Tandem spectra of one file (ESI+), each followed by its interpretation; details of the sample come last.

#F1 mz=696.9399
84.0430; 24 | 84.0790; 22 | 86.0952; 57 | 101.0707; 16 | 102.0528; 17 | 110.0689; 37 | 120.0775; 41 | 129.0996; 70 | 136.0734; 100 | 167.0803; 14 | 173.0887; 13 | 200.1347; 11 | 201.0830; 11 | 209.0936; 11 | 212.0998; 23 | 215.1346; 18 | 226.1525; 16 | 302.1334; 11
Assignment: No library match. Formula: undetermined. Low-mass fragments fit 101.0707 C4H9N2O+, 86.0952 C5H12N+, 84.0790 C5H10N+. RT = 4.6 min

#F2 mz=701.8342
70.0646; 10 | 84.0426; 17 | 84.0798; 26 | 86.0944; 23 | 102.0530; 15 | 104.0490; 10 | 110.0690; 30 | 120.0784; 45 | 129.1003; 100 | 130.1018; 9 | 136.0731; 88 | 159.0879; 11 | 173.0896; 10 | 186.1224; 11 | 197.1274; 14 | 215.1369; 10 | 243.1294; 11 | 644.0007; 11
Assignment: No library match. Formula: undetermined. Low-mass fragments fit 102.0530 C4H8NO2+, 86.0944 C5H12N+, 84.0798 C5H10N+, 70.0646 C4H8N+. RT = 4.6 min

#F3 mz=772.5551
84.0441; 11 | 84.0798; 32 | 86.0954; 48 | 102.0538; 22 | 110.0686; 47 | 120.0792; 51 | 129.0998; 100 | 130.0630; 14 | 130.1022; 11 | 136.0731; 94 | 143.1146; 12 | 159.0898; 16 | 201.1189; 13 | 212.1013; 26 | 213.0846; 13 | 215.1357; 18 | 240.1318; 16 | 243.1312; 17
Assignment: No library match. Formula: undetermined. Low-mass fragments fit 102.0538 C4H8NO2+, 86.0954 C5H12N+, 84.0798 C5H10N+. RT = 4.6 min

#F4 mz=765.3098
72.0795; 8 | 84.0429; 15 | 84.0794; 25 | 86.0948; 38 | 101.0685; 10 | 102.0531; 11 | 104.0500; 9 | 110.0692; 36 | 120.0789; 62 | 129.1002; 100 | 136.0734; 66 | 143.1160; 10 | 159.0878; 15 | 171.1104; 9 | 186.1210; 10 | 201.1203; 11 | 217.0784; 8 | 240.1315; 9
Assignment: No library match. Formula: undetermined. Low-mass fragments fit 102.0531 C4H8NO2+, 86.0948 C5H12N+, 84.0794 C5H10N+, 72.0795 C4H10N+. RT = 4.6 min

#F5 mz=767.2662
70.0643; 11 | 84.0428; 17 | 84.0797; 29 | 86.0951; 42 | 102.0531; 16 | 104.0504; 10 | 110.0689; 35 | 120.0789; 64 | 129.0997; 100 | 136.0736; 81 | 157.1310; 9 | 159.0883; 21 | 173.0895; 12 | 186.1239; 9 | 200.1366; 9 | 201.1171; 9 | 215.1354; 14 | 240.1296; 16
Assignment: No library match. Formula: undetermined. Low-mass fragments fit 102.0531 C4H8NO2+, 86.0951 C5H12N+, 84.0797 C5H10N+, 70.0643 C4H8N+. RT = 4.6 min

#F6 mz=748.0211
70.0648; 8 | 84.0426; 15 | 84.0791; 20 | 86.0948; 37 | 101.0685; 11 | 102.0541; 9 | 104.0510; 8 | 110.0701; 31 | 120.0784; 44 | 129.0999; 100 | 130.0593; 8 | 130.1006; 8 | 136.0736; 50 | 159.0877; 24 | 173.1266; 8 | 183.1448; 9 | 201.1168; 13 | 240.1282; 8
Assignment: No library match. Formula: undetermined. Low-mass fragments fit 102.0541 C4H8NO2+, 86.0948 C5H12N+, 84.0791 C5H10N+, 70.0648 C4H8N+. RT = 4.7 min

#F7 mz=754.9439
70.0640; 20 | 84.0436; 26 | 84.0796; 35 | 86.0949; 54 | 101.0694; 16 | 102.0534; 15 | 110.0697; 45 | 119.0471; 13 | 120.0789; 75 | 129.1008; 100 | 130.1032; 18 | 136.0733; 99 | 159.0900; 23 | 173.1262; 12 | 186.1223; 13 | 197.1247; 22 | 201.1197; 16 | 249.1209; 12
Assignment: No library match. Formula: undetermined. Low-mass fragments fit 102.0534 C4H8NO2+, 101.0694 C4H9N2O+, 86.0949 C5H12N+, 84.0796 C5H10N+, 70.0640 C4H8N+. RT = 4.5 min

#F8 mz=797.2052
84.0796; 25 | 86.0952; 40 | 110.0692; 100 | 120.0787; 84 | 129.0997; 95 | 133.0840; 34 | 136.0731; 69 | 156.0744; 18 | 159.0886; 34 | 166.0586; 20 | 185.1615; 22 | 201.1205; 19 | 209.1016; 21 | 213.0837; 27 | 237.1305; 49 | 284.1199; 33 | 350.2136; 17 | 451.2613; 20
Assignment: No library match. Formula: undetermined. Low-mass fragments fit 86.0952 C5H12N+, 84.0796 C5H10N+. RT = 4.7 min

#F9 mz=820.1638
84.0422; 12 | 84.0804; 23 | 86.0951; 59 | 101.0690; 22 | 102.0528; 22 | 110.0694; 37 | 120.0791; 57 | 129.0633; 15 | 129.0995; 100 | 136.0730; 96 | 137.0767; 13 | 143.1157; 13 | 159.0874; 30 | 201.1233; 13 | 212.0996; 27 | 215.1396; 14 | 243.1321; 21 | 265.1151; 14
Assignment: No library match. Formula: undetermined. Low-mass fragments fit 102.0528 C4H8NO2+, 101.0690 C4H9N2O+, 86.0951 C5H12N+, 84.0804 C5H10N+. RT = 4.6 min

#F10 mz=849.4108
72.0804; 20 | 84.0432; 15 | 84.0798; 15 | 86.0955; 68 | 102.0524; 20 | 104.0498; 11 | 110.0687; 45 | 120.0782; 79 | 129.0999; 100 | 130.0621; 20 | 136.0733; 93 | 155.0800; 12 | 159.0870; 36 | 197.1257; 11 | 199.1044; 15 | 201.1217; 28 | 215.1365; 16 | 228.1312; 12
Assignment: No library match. Formula: undetermined. Low-mass fragments fit 86.0955 C5H12N+, 84.0798 C5H10N+, 72.0804 C4H10N+. RT = 4.5 min

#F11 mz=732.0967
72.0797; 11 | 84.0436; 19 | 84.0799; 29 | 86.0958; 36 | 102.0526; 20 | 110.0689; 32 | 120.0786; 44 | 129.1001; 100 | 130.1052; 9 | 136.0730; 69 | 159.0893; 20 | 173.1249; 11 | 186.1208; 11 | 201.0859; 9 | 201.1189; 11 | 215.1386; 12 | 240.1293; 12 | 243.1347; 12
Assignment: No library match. Formula: undetermined. Low-mass fragments fit 86.0958 C5H12N+, 84.0799 C5H10N+, 72.0797 C4H10N+. RT = 4.6 min

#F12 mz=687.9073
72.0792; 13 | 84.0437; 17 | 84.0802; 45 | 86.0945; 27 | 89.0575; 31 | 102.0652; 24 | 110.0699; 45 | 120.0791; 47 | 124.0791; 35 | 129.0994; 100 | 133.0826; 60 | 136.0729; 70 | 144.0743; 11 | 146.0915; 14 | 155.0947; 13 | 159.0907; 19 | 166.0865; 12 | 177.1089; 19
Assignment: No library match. Formula: undetermined. Low-mass fragments fit 86.0945 C5H12N+, 84.0802 C5H10N+, 72.0792 C4H10N+. RT = 4.6 min

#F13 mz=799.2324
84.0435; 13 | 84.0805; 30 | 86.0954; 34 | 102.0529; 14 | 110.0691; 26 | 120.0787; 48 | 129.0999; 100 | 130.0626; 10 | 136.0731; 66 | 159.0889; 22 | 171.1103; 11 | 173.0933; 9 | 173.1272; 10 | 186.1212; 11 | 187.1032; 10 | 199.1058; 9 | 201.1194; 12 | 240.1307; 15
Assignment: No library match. Formula: undetermined. Low-mass fragments fit 102.0529 C4H8NO2+, 86.0954 C5H12N+, 84.0805 C5H10N+. RT = 4.7 min

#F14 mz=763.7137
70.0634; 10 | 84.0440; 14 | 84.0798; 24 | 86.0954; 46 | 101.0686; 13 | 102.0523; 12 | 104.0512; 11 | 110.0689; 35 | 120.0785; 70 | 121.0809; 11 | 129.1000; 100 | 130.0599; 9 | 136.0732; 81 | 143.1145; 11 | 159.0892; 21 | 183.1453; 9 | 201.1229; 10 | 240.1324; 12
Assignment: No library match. Formula: undetermined. Low-mass fragments fit 86.0954 C5H12N+, 84.0798 C5H10N+, 70.0634 C4H8N+. RT = 4.6 min

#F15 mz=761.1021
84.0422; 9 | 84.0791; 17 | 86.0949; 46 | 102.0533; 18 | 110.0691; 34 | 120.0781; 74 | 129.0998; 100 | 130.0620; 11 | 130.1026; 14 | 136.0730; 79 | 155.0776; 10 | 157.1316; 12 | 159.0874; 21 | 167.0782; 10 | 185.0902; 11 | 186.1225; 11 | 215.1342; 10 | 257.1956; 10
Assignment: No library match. Formula: undetermined. Low-mass fragments fit 102.0533 C4H8NO2+, 86.0949 C5H12N+, 84.0791 C5H10N+. RT = 4.5 min

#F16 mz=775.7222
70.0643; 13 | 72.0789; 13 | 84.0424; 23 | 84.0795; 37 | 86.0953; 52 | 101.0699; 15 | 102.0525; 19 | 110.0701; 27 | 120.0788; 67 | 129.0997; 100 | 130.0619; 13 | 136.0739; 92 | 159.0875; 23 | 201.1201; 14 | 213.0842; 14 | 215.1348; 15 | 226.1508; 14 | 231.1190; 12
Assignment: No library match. Formula: undetermined. Low-mass fragments fit 101.0699 C4H9N2O+, 86.0953 C5H12N+, 84.0795 C5H10N+, 72.0789 C4H10N+, 70.0643 C4H8N+. RT = 4.5 min

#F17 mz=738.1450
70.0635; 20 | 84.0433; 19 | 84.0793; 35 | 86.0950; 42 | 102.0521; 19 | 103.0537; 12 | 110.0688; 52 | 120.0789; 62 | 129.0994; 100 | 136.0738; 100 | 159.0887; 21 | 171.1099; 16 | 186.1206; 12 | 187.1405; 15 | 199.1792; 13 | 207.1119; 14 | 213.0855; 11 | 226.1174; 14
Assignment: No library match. Formula: undetermined. Low-mass fragments fit 86.0950 C5H12N+, 84.0793 C5H10N+, 70.0635 C4H8N+. RT = 4.5 min

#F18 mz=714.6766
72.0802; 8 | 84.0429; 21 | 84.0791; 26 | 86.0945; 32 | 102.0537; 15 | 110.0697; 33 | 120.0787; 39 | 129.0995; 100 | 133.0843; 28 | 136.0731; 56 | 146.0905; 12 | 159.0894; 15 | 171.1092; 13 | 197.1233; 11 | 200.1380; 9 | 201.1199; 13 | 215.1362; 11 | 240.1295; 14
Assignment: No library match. Formula: undetermined. Low-mass fragments fit 146.0905 C5H12N3O2+, 102.0537 C4H8NO2+, 86.0945 C5H12N+, 84.0791 C5H10N+, 72.0802 C4H10N+. RT = 4.7 min

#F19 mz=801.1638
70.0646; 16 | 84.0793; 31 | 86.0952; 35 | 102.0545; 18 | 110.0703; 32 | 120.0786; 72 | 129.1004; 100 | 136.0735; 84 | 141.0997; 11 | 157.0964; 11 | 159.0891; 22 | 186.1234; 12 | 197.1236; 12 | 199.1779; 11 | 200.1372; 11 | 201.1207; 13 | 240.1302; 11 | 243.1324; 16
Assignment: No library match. Formula: undetermined. Low-mass fragments fit 102.0545 C4H8NO2+, 86.0952 C5H12N+, 84.0793 C5H10N+, 70.0646 C4H8N+. RT = 4.5 min

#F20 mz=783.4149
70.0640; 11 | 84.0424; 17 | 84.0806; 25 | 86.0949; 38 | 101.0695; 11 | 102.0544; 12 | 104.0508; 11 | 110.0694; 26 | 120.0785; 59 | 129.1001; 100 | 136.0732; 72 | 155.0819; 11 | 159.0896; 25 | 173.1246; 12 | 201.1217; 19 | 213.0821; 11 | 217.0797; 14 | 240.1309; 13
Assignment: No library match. Formula: undetermined. Low-mass fragments fit 102.0544 C4H8NO2+, 101.0695 C4H9N2O+, 86.0949 C5H12N+, 84.0806 C5H10N+, 70.0640 C4H8N+. RT = 4.5 min

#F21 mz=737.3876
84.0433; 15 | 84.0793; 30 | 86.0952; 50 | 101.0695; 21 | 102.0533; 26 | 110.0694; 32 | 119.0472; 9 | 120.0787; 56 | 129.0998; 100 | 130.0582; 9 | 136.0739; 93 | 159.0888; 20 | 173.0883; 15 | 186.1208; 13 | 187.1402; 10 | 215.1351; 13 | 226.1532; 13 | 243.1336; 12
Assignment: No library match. Formula: undetermined. Low-mass fragments fit 102.0533 C4H8NO2+, 101.0695 C4H9N2O+, 86.0952 C5H12N+, 84.0793 C5H10N+. RT = 4.5 min

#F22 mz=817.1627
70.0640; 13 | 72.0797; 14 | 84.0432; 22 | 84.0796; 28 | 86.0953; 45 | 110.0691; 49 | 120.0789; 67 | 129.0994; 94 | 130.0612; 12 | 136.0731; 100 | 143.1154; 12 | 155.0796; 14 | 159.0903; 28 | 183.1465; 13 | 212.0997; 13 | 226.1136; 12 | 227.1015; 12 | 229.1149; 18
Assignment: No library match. Formula: undetermined. Low-mass fragments fit 86.0953 C5H12N+, 84.0796 C5H10N+, 72.0797 C4H10N+, 70.0640 C4H8N+. RT = 4.6 min

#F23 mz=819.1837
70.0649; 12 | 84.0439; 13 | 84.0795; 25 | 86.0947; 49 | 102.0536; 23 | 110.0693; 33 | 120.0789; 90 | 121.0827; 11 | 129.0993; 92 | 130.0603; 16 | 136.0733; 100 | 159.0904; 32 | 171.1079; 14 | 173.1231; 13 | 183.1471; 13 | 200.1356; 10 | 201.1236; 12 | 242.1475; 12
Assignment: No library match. Formula: undetermined. Low-mass fragments fit 102.0536 C4H8NO2+, 86.0947 C5H12N+, 84.0795 C5H10N+, 70.0649 C4H8N+. RT = 4.5 min

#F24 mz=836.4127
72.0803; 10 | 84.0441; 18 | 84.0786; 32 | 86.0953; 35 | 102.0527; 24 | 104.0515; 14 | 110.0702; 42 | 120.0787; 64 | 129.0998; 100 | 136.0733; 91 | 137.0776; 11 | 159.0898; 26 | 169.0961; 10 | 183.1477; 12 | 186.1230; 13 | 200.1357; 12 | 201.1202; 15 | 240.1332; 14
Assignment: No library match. Formula: undetermined. Low-mass fragments fit 86.0953 C5H12N+, 72.0803 C4H10N+. RT = 4.6 min

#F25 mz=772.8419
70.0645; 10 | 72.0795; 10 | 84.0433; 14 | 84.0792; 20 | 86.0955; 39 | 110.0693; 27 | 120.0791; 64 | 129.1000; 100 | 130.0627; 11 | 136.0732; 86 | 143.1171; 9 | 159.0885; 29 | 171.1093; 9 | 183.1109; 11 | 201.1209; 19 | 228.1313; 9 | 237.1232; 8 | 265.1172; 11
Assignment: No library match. Formula: undetermined. Low-mass fragments fit 86.0955 C5H12N+, 84.0792 C5H10N+, 72.0795 C4H10N+, 70.0645 C4H8N+. RT = 4.5 min

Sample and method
Organism or sample type: Homo sapiens
Acquired on: impact
Clinical group: inflammatory bowel disease
Material: intestinal biopsy
MassIVE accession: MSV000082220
